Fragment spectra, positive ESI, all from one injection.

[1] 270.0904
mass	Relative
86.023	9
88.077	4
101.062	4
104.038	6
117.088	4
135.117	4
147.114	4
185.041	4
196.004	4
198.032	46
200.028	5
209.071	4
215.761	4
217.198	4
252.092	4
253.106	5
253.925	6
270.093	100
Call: Small ions: 135.117 C10H15+, 88.077 C4H10NO+. It comes off at 3.5 min.

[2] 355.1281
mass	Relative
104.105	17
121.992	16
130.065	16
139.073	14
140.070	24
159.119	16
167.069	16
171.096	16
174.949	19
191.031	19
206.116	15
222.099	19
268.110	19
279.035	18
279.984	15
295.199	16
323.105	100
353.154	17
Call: Ion formula probably C17H20N2NaO5+. A better scan would help confirm this. It comes off at 3.5 min.

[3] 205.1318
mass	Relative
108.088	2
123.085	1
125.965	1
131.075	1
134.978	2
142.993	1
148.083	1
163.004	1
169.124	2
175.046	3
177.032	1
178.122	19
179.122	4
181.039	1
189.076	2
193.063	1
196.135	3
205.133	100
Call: Ion formula C10H18N2NaO+; adduct and structure open. A better scan would help confirm this. It comes off at 3.2 min.
Annotated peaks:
- m/z 205.133 C10H18N2NaO+ precursor
- m/z 178.122 C9H17NNaO+

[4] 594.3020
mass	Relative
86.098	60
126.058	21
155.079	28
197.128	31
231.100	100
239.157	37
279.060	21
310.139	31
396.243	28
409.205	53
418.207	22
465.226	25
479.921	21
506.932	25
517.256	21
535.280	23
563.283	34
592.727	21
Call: Small ions: 86.098 C5H12N+. Possible markers: 86.098 (leucine or isoleucine immonium). It comes off at 3.5 min.

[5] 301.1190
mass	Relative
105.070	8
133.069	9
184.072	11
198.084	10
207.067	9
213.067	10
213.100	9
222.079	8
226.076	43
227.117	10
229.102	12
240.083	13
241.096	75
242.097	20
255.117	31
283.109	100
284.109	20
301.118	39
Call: Likely formula C16H16N2O4 ([M+H]+, ion C16H17N2O4+). It comes off at 3.4 min.

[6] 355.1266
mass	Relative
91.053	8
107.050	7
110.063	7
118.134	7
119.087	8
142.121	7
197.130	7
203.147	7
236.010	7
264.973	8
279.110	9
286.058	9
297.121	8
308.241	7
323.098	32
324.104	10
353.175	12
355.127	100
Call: Ion formula probably C17H20N2NaO5+. A better scan would help confirm this. It comes off at 3.4 min.

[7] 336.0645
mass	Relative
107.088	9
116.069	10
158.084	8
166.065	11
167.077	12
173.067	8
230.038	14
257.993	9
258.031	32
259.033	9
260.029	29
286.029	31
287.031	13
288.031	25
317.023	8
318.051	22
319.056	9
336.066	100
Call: Ion formula C16H15ClNO5+; adduct and structure open. A better scan would help confirm this. It comes off at 3.1 min.

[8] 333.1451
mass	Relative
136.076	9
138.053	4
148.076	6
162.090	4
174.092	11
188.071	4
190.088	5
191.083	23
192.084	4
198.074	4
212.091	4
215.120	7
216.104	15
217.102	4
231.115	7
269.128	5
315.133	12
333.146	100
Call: Likely formula C17H20N2O5 ([M+H]+, ion C17H21N2O5+). It comes off at 3.2 min.
Annotated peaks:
- m/z 333.146 C17H21N2O5+ precursor
- m/z 315.133 C17H19N2O4+
- m/z 269.128 C16H17N2O2+
- m/z 216.104 C13H14NO2+
- m/z 215.120 C13H15N2O+
- m/z 191.083 C10H11N2O2+
- m/z 188.071 C11H10NO2+
- m/z 174.092 C11H12NO+
- m/z 148.076 C9H10NO+
- m/z 136.076 C8H10NO+

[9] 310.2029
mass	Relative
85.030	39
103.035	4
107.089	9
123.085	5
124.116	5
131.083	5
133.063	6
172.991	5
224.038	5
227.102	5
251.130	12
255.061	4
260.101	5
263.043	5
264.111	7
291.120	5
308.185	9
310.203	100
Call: Ion formula C17H28NO4+; adduct and structure open. A better scan would help confirm this. It comes off at 3.5 min.

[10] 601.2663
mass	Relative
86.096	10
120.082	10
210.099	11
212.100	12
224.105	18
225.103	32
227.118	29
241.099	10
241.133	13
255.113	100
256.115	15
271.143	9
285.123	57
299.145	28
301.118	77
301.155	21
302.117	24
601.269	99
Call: Likely formula C33H36N4O7 ([M+H]+, ion C33H37N4O7+). It comes off at 3.3 min.
Annotated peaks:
- m/z 601.269 C33H37N4O7+ precursor
- m/z 301.155 C17H21N2O3+
- m/z 301.118 C16H17N2O4+
- m/z 299.145 C22H19O+
- m/z 285.123 C16H17N2O3+
- m/z 255.113 C15H15N2O2+
- m/z 241.133 C12H19NO4+•
- m/z 241.099 C14H13N2O2+
- m/z 227.118 C14H15N2O+
- m/z 225.103 C14H13N2O+
- m/z 210.099 C7H16NO6+
- m/z 86.096 C5H12N+

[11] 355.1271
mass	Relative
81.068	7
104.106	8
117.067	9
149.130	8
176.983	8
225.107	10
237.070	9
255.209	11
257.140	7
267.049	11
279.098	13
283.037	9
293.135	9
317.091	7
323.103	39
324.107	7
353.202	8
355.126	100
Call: Ion formula probably C17H20N2NaO5+. A better scan would help confirm this. It comes off at 3.3 min.

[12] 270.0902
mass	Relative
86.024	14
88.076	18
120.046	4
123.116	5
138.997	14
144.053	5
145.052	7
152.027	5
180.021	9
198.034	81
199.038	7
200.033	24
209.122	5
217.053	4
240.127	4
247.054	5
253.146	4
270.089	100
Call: Small ions: 88.076 C4H10NO+, 86.024 C3H4NO2+. It comes off at 3.4 min.

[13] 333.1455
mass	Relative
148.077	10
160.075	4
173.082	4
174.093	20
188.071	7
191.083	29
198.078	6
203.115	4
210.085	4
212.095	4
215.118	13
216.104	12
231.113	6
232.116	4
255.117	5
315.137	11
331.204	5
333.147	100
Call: Likely formula C17H20N2O5 ([M+H]+, ion C17H21N2O5+). It comes off at 3.2 min.
Annotated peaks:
- m/z 333.147 C17H21N2O5+ precursor
- m/z 231.113 C13H15N2O2+
- m/z 215.118 C13H15N2O+
- m/z 212.095 C13H12N2O+•
- m/z 198.078 C12H10N2O+•
- m/z 191.083 C10H11N2O2+
- m/z 188.071 C11H10NO2+
- m/z 173.082 C8H13O4+
- m/z 160.075 C10H10NO+

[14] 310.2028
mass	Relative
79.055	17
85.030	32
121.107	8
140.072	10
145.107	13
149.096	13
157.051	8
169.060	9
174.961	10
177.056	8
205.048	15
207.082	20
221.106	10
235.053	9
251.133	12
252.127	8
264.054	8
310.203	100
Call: Ion formula C17H28NO4+; adduct and structure open. A better scan would help confirm this. It comes off at 3.5 min.

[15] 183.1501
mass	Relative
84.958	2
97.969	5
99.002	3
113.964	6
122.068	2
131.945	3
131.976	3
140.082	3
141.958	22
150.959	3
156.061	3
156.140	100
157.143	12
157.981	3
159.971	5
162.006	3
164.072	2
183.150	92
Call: Ion formula C10H19N2O+; adduct and structure open. A better scan would help confirm this. Much of the strong signal is not assigned to this ion. It comes off at 3.1 min.

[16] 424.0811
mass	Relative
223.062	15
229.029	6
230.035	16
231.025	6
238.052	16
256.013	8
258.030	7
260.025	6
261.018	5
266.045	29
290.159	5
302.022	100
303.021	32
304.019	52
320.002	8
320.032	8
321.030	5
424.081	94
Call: [M+H]+ of C19H18ClNO8; a weak lead is CCOC(=O)c1c(COCC(=O)O)nc(CO)c(C(=O)O)c1-c1ccccc1Cl or something close to it. Likely class: Benzene and substituted derivatives. It comes off at 3.1 min.
Annotated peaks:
- m/z 424.081 C19H19ClNO8+ precursor
- m/z 320.032 C15H11ClNO5+
- m/z 302.022 C15H9ClNO4+
- m/z 266.045 C9H13ClNO6+
- m/z 238.052 C14H8NO3+
- m/z 230.035 C10H11ClO4+•
- m/z 223.062 C11H11O5+
Structure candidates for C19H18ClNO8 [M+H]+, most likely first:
- CCOC(=O)c1c(COCC(=O)O)nc(CO)c(C(=O)O)c1-c1ccccc1Cl, p=0.18
- CCOC(=O)c1c(COCC(=O)O)nc(C)c(C(=O)O)c1-c1c(O)cccc1Cl (in silico), p=0.04
- none of these, p=0.78

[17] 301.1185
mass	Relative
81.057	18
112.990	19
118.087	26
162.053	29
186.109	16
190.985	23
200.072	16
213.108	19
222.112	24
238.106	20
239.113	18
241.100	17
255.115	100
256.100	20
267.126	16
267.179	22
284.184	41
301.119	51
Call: Ion formula probably C16H17N2O4+. Much of the strong signal is not assigned to this ion. It comes off at 3.1 min.

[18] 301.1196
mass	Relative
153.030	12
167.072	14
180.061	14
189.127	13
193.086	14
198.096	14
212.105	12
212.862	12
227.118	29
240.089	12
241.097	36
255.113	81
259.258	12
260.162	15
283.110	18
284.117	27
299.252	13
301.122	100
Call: Precursor loses H2O to 283.110, C2H2O3 to 227.118. Tentative formulas, best first: C16H17N2O4+ 0.82. Top candidate: [M+H]+ of C16H16N2O4. If C16H17N2O4+: peaks explained: 255.113 C15H15N2O2+, 241.097 C14H13N2O2+, 227.118 C14H15N2O+, 193.086 C11H13O3+, 189.127 C13H17O+, 153.030 C6H5N2O3+. It comes off at 3.4 min.

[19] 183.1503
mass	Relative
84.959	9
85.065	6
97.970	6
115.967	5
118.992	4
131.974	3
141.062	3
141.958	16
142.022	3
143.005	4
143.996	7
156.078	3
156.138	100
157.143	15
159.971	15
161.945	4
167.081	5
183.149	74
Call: Likely formula C10H18N2O ([M+H]+, ion C10H19N2O+). A better scan would help confirm this. It comes off at 3.1 min.
Annotated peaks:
- m/z 183.149 C10H19N2O+ precursor
- m/z 156.138 C9H18NO+
- m/z 85.065 C5H9O+

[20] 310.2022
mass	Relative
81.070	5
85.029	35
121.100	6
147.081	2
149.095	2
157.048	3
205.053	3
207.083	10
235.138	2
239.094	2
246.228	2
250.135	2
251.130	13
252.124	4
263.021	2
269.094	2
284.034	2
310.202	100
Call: Likely formula C17H27NO4 ([M+H]+, ion C17H28NO4+). Likely class: Fatty Acyls. It comes off at 3.5 min.
Annotated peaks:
- m/z 310.202 C17H28NO4+ precursor
- m/z 252.124 C13H18NO4+
- m/z 251.130 C14H19O4+
- m/z 147.081 C10H11O+
- m/z 85.029 C4H5O2+
- m/z 81.070 C6H9+

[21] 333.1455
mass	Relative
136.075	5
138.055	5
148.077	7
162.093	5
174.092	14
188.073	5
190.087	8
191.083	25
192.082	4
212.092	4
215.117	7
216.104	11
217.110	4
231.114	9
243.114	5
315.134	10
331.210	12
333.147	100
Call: Likely formula C17H20N2O5 ([M+H]+, ion C17H21N2O5+). It comes off at 3.2 min.
Annotated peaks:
- m/z 333.147 C17H21N2O5+ precursor
- m/z 315.134 C17H19N2O4+
- m/z 243.114 C14H15N2O2+
- m/z 231.114 C13H15N2O2+
- m/z 216.104 C13H14NO2+
- m/z 215.117 C13H15N2O+
- m/z 212.092 C10H14NO4+
- m/z 192.082 C14H10N+
- m/z 191.083 C10H11N2O2+
- m/z 190.087 C11H12NO2+
- m/z 174.092 C11H12NO+
- m/z 148.077 C9H10NO+
- m/z 138.055 C7H8NO2+
- m/z 136.075 C8H10NO+

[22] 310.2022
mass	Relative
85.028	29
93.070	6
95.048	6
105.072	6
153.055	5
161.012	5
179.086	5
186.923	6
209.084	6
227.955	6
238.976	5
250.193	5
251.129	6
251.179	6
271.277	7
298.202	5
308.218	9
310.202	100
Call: Ion formula probably C17H28NO4+. It comes off at 3.5 min.

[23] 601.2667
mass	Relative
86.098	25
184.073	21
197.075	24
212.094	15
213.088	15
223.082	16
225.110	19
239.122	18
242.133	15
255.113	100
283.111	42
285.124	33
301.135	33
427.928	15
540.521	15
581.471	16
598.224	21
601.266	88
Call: Ion formula probably C33H37N4O7+. A better scan would help confirm this. It comes off at 3.3 min.
Annotated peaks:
- m/z 601.266 C33H37N4O7+ precursor
- m/z 301.135 C20H17N2O+
- m/z 285.124 C16H17N2O3+
- m/z 283.111 C19H13N3+•
- m/z 255.113 C15H15N2O2+
- m/z 225.110 C7H17N2O6+
- m/z 213.088 C9H13N2O4+
- m/z 212.094 C13H12N2O+•
- m/z 184.073 C7H10N3O3+

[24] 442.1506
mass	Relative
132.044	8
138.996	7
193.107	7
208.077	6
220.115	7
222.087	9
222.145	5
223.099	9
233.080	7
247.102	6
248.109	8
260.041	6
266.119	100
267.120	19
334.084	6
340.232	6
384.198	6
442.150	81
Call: Precursor loses C6H8O6 to 266.119. It comes off at 3.3 min.

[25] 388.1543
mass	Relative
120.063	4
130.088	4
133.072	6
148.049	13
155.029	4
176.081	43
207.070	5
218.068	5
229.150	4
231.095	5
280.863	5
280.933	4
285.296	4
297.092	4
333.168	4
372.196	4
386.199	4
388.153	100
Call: Likely formula C19H22ClN5O2 ([M+H]+, ion C19H23ClN5O2+). It comes off at 3.5 min.

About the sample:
Species: Homo sapiens
MS platform: maXis 4G
Preparation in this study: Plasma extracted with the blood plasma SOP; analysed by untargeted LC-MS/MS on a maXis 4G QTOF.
Clinical group: healthy
Material: blood plasma
Study: Nobel twin study blood plasma
Keywords: blood, serum, twins, NAFLD, Cirrhosis
Accession: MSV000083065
